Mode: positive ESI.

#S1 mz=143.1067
(81.071, 2) / (83.051, 2) / (83.086, 7) <C6H11+> / (85.064, 9) <C5H9O+> / (86.069, 2) / (96.936, 1) / (97.101, 10) <C7H13+> / (107.086, 18) <C8H11+> / (125.096, 62) <C8H13O+> / (126.103, 2) / (143.107, 100) <C8H15O2+ (precursor)>
Assignment: Ion C8H15O2+, likely [M+H]+ of C8H14O2; structure open. Observed at 0.9 min.

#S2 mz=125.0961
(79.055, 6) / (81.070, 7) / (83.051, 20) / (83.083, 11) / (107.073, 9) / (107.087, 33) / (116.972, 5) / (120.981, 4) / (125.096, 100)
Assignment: Best ion formula, uncertain: C8H13O+. Observed at 0.9 min.

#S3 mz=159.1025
(81.070, 16) <C6H9+> / (95.090, 8) / (97.067, 12) / (97.115, 5) / (98.078, 9) / (99.078, 16) / (102.091, 6) / (104.938, 4) / (106.992, 15) / (116.980, 5) / (125.004, 19) / (129.834, 9) / (137.055, 5) / (141.091, 100) <C8H13O2+> / (146.967, 6) / (148.046, 10)
Assignment: Ion C8H15O3+, likely [M+H]+ of C8H14O3; structure open. This scan alone may not settle the call. Observed at 1.1 min.

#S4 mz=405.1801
(115.007, 4) / (137.028, 4) / (163.078, 7) / (166.086, 3) / (181.061, 6) <C8H9N2O3+> / (184.154, 5) / (190.978, 4) / (199.065, 51) / (201.076, 4) / (203.135, 5) / (210.074, 4) / (217.074, 47) <C12H11NO3+•> / (218.079, 5) / (235.079, 14) / (245.071, 100) <C16H9N2O+> / (263.080, 68) <C16H11N2O2+> / (264.093, 7) / (275.113, 5) / (279.074, 4) / (281.033, 4) / (297.138, 4) <C21H17N2+> / (299.161, 4) / (343.166, 5) / (359.178, 25) / (360.180, 5) / (363.159, 4) / (386.976, 4) / (403.175, 4)
Assignment: Best ion formula, uncertain: C24H25N2O4+. This scan alone may not settle the call. Observed at 0.9 min.

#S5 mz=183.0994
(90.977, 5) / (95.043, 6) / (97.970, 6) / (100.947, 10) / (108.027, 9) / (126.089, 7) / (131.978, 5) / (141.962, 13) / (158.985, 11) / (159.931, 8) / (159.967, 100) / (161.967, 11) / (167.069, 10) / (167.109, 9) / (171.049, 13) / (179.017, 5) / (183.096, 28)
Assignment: Reads as inorganic or metal-containing ion. This scan alone may not settle the call. Observed at 0.9 min.

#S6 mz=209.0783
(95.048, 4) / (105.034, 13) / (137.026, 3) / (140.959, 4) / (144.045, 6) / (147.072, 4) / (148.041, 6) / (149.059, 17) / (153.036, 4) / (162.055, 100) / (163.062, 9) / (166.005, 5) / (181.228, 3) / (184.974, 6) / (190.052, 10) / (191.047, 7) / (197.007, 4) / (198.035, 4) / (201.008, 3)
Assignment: Best ion formula, uncertain: C9H14NaO4+. This scan alone may not settle the call. Much of the strong signal is not assigned to this ion. Observed at 0.7 min.

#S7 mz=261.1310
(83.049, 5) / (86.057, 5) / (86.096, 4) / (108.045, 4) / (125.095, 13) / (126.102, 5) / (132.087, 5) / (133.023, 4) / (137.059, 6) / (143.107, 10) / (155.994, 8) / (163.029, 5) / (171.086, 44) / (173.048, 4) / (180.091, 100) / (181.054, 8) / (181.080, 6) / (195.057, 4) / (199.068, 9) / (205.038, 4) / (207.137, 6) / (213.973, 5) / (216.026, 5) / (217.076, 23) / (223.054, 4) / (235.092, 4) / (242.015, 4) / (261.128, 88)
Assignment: Low-mass fragments fit 126.102 C6H12N3+, 83.049 C5H7O+. No confident formula. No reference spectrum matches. Observed at 1.0 min.

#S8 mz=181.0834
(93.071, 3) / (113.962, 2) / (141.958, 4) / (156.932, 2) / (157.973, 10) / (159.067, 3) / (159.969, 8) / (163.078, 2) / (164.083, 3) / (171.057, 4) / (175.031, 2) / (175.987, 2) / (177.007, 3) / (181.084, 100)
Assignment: Reads as inorganic or metal-containing ion. This scan alone may not settle the call. Observed at 1.0 min.

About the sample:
Species: Homo sapiens
MS platform: maXis
Preparation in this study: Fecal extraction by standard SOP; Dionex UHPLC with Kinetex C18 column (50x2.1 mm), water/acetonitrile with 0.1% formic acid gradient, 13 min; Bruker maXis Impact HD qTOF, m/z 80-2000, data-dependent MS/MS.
Material: feces
Dataset: Danone fermentation study
